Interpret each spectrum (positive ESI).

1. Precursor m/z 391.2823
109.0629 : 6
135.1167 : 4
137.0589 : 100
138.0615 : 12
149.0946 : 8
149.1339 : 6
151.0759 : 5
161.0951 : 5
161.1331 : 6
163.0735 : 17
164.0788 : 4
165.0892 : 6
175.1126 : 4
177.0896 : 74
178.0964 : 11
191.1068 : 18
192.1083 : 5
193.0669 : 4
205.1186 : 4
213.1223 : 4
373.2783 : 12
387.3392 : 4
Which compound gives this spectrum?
Ion C24H39O4+, likely [M+H]+ of C24H38O4; structure open. It comes off at 633 s.
Peaks:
m/z 137.0589 C8H9O2+
m/z 149.0946 C10H13O+
m/z 151.0759 C9H11O2+
m/z 161.0951 C11H13O+
m/z 161.1331 C12H17+
m/z 165.0892 C10H13O2+
m/z 175.1126 C12H15O+
m/z 177.0896 C11H13O2+
m/z 191.1068 C12H15O2+

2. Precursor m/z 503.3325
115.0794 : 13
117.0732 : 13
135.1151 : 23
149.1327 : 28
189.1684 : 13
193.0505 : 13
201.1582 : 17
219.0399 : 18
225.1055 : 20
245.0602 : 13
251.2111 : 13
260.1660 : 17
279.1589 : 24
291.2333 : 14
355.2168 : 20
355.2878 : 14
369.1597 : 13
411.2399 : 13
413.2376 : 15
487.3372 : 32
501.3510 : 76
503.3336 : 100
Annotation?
Small ions: 149.1327 C11H17+. It comes off at 642 s.

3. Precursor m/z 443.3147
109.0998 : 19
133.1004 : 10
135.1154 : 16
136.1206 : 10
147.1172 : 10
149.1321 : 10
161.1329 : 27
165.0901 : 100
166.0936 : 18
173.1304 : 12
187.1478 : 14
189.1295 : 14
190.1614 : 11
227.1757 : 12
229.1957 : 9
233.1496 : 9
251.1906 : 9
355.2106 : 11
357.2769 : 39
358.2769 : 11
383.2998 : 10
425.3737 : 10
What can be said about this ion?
Ion formula probably C28H43O4+. It comes off at 649 s.
Peaks:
m/z 109.0998 C8H13+
m/z 133.1004 C10H13+
m/z 135.1154 C10H15+
m/z 147.1172 C11H15+
m/z 149.1321 C11H17+
m/z 161.1329 C12H17+
m/z 165.0901 C10H13O2+
m/z 187.1478 C14H19+
m/z 229.1957 C17H25+
m/z 357.2769 C24H37O2+ loss of C4H6O2

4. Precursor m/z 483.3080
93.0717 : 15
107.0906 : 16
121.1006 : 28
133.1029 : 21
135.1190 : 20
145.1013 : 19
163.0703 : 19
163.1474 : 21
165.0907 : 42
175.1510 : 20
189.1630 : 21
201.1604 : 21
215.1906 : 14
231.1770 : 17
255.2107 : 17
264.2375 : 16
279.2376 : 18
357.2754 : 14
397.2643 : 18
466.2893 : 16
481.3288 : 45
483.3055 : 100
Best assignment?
Ion formula C28H44NaO5+; adduct and structure open. Another ion of the same compound would help confirm this. It comes off at 650 s.

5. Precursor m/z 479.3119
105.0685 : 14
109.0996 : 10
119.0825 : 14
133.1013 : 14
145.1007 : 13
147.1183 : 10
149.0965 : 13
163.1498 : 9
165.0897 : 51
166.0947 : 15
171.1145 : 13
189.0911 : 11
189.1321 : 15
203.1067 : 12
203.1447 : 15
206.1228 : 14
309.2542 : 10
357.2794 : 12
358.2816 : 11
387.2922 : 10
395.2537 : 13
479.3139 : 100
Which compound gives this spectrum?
Small ions: 133.1013 C10H13+. It comes off at 653 s.

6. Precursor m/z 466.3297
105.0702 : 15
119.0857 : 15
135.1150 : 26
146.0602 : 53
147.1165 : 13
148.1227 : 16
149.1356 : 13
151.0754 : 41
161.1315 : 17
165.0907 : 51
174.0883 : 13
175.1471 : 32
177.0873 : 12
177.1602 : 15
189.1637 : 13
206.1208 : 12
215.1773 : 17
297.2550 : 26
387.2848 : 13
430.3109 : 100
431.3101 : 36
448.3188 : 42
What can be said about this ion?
Mass differences fit H2O to 448.3188, 2 H2O to 430.3109. Small ions: 119.0857 C9H11+, 105.0702 C8H9+. It comes off at 660 s.

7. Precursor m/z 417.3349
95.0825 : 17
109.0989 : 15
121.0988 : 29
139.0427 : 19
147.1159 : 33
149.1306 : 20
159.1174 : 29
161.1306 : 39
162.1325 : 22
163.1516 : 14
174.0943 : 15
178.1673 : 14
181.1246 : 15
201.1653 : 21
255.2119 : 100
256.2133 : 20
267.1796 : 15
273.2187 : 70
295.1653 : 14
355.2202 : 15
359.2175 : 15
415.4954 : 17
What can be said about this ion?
Ion formula C27H45O3+; adduct and structure open. Much of the strong signal is not assigned to this ion. It comes off at 703 s.

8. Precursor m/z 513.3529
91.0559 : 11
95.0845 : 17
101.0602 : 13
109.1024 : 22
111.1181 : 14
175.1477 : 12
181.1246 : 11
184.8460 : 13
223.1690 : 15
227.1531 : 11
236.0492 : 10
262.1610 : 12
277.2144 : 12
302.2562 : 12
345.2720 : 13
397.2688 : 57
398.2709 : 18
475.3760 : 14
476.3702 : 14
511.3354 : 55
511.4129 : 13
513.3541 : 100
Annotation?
Candidate ion formulas, none certain: C27H49N2O7+ 0.17. Small ions: 111.1181 C8H15+, 109.1024 C8H13+. It comes off at 713 s.

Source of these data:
Listed for the study as a whole: Homo sapiens, Rattus norvegicus
Instrument: maXis
Preparation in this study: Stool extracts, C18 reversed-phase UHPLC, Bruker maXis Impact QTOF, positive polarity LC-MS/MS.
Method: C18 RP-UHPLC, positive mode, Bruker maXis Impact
Material: stool
Study: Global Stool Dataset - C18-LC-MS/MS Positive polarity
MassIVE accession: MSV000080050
